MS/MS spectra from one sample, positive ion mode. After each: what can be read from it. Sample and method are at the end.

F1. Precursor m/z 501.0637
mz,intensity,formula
501.064,19,C21H18NaO13+ precursor
325.031,100,C15H10NaO7+ (loss of C6H8O6)
199.021,10,C6H8NaO6+
181.010,2,
Interpretation: Likely Quercetin-3-O-glucuronide, O=C(O)C1OC(Oc2c(-c3ccc(O)c(O)c3)oc3cc(O)cc(O)c3c2=O)C(O)C(O)C1O or a close isomer (C21H18O13, [M+Na]+). Class: Flavonoids. (p = 0.84). Eluted at 4.6 min.
Ranked candidates for C21H18O13 [M+Na]+: Quercetin-3-O-glucuronide, O=C(O)C1OC(Oc2c(-c3ccc(O)c(O)c3)oc3cc(O)cc(O)c3c2=O)C(O)C(O)C1O, p=0.84; not listed, p=0.16

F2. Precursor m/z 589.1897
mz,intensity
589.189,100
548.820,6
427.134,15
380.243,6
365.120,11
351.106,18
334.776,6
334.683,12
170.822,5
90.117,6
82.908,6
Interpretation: Tentative composition C27H34NaO13+. Eluted at 4.6 min.

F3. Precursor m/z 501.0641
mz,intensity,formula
501.064,21,C21H18NaO13+ precursor
334.667,5,
325.031,100,C15H10NaO7+ (loss of C6H8O6)
199.021,10,C6H8NaO6+
Interpretation: Likely Quercetin-3-O-glucuronide, O=C(O)C1OC(Oc2c(-c3ccc(O)c(O)c3)oc3cc(O)cc(O)c3c2=O)C(O)C(O)C1O or a close isomer (C21H18O13, [M+Na]+). Class: Flavonoids. (p = 0.83). Eluted at 4.6 min.
Ranked candidates for C21H18O13 [M+Na]+: Quercetin-3-O-glucuronide, O=C(O)C1OC(Oc2c(-c3ccc(O)c(O)c3)oc3cc(O)cc(O)c3c2=O)C(O)C(O)C1O, p=0.83; not listed, p=0.17

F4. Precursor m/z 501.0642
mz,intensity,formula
501.062,19,C21H18NaO13+ precursor
325.031,100,C15H10NaO7+ (loss of C6H8O6)
199.021,10,C6H8NaO6+
181.011,2,
133.103,2,
Interpretation: Likely Quercetin-3-O-glucuronide, O=C(O)C1OC(Oc2c(-c3ccc(O)c(O)c3)oc3cc(O)cc(O)c3c2=O)C(O)C(O)C1O or a close isomer (C21H18O13, [M+Na]+). Class: Flavonoids. (p = 0.84). Eluted at 4.6 min.
Ranked candidates for C21H18O13 [M+Na]+: Quercetin-3-O-glucuronide, O=C(O)C1OC(Oc2c(-c3ccc(O)c(O)c3)oc3cc(O)cc(O)c3c2=O)C(O)C(O)C1O, p=0.84; not listed, p=0.16

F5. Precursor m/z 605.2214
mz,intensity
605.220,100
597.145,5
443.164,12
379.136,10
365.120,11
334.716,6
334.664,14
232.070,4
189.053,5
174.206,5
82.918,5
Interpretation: Tentative composition C28H38NaO13+. Eluted at 4.6 min.

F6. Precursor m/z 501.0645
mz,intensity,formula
501.063,22,C21H18NaO13+ precursor
438.519,3,
431.495,3,
353.348,3,
325.031,100,C15H10NaO7+ (loss of C6H8O6)
254.273,3,
199.020,12,
181.011,3,
108.910,2,
108.121,3,
104.933,2,
77.004,2,
62.957,2,
Interpretation: Composition C21H18NaO13+; not identified further. This scan alone may not settle the call. (p = 0.96). Eluted at 4.6 min.

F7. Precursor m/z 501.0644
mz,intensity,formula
501.063,23,C21H18NaO13+ precursor
477.206,6,
325.031,100,C15H10NaO7+ (loss of C6H8O6)
199.021,14,C6H8NaO6+
146.041,5,
91.049,4,
90.116,5,
Interpretation: Tentative composition C21H18NaO13+. (p = 0.85). Eluted at 4.7 min.
Ranked candidates for C21H18O13 [M+Na]+: O=C(O)C1OC(Oc2c(O)cc(O)c3c(=O)c(O)c(-c4ccc(O)cc4)oc23)C(O)C(O)C1O, p=0.20; not listed, p=0.80

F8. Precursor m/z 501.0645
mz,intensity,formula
501.065,24,C21H18NaO13+ precursor
451.435,7,
334.677,12,
325.031,100,C15H10NaO7+ (loss of C6H8O6)
105.009,6,
82.923,5,
Interpretation: Tentative composition C21H18NaO13+. (p = 0.86). Eluted at 4.7 min.
Ranked candidates for C21H18O13 [M+Na]+: O=C(O)C1OC(Oc2c(O)cc(O)c3c(=O)c(O)c(-c4ccc(O)cc4)oc23)C(O)C(O)C1O, p=0.15; not listed, p=0.85

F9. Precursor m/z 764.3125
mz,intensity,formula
735.668,3,
483.569,2,
451.349,2,
387.142,6,
369.132,14,C21H21O6+
357.133,93,C20H21O6+
353.137,4,
351.122,7,C21H19O5+
341.138,11,C20H21O5+
339.122,54,C20H19O5+
327.121,3,
325.145,4,C20H21O4+
325.107,67,C19H17O5+
322.938,2,
319.099,2,
311.129,2,
309.111,2,
308.110,2,
307.095,19,C19H15O4+
297.111,4,
247.096,10,C14H15O4+
229.086,3,
216.078,6,
175.076,5,C11H11O2+
167.070,6,C9H11O3+
153.054,100,C8H9O3+
137.060,2,
88.874,2,
Interpretation: [M+NH4]+ of C37H46O16; a weak lead is COc1cc(C(O)C(CO)Oc2c(OC)cc(C3Oc4c(OC)cc(C=CCO)cc4C3COC3OC(CO)C(O)C(O)C3O)cc2OC)ccc1O or something close to it. Class: 2-arylbenzofuran flavonoids. (p = 0.50). Eluted at 4.7 min.
Ranked candidates for C37H46O16 [M+NH4]+: COc1cc(C(O)C(CO)Oc2c(OC)cc(C3Oc4c(OC)cc(C=CCO)cc4C3COC3OC(CO)C(O)C(O)C3O)cc2OC)ccc1O, p=0.13; COc1cc(C(O)C(CO)Oc2c(OC)cc(C3Oc4c(OC)cc(C=CCO)cc4C3CO)cc2OC)ccc1OC1OC(CO)C(O)C(O)C1O (in silico), p=0.03; not listed, p=0.84

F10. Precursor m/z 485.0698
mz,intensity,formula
485.069,23,C21H18NaO12+ precursor
309.036,100,C15H10NaO6+ (loss of C6H8O6)
199.021,10,C6H8NaO6+
181.011,2,
Interpretation: [M+Na]+ of C21H18O12; a weak lead is Kaempferol 3-glucuronide, O=C(O)C1OC(Oc2c(-c3ccc(O)cc3)oc3cc(O)cc(O)c3c2=O)C(O)C(O)C1O or something close to it. Class: Flavonoids. (p = 0.62). Eluted at 4.8 min.

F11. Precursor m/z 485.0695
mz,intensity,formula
485.069,19,C21H18NaO12+ precursor
479.738,2,
309.037,100,C15H10NaO6+ (loss of C6H8O6)
199.021,12,C6H8NaO6+
196.062,2,
183.065,2,
Interpretation: Tentative composition C21H18NaO12+. (p = 0.89). Eluted at 4.9 min.
Ranked candidates for C21H18O12 [M+Na]+: kaempferol 5-O-glucuronide, O=C(O)C1OC(Oc2cc(O)cc3oc(-c4ccc(O)cc4)c(O)c(=O)c23)C(O)C(O)C1O, p=0.26; O=C(O)C1OC(Oc2c(-c3ccc(O)c(O)c3)oc3cccc(O)c3c2=O)C(O)C(O)C1O, p=0.08; not listed, p=0.66

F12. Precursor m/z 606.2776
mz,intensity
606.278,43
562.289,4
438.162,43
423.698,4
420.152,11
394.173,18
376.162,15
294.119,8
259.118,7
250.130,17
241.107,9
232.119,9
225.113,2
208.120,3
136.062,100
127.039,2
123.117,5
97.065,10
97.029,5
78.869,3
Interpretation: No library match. No confident formula. Small ions: 97.065 C6H9O+, 97.029 C5H5O2+. Eluted at 4.9 min.

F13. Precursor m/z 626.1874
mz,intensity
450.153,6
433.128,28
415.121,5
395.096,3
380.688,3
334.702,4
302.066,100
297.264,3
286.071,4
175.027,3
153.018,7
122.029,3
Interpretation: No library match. Ranked ion formulas (unconfirmed): C31H32NO13+ (score 0.61, explains 80%). Under C31H32NO13+: fragments: 433.128 C25H21O7+, 302.066 C15H12NO6+, 153.018 C7H5O4+. Eluted at 4.9 min.

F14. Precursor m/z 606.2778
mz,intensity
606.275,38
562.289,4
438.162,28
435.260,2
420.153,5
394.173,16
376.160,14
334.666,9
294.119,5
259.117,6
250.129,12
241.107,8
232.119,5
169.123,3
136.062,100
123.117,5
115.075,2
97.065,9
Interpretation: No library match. No confident formula. Small ions: 123.117 C9H15+, 97.065 C6H9O+. Eluted at 5.0 min.

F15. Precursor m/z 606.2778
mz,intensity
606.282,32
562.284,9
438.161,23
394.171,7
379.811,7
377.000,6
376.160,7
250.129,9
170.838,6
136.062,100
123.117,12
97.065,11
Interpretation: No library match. No confident formula. Small ions: 123.117 C9H15+, 97.065 C6H9O+. Eluted at 5.0 min.

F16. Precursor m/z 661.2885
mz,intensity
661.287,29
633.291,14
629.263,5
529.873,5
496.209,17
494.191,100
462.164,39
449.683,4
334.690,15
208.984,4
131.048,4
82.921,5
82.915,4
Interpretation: Tentative composition C31H47O15+. What was isolated is the M+2 isotope of that ion. Eluted at 5.0 min.

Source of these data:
Organism or sample type: Anethum foeniculum
MS platform: Orbitrap Fusion
This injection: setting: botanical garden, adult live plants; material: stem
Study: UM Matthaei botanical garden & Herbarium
Tags: Plant peptides
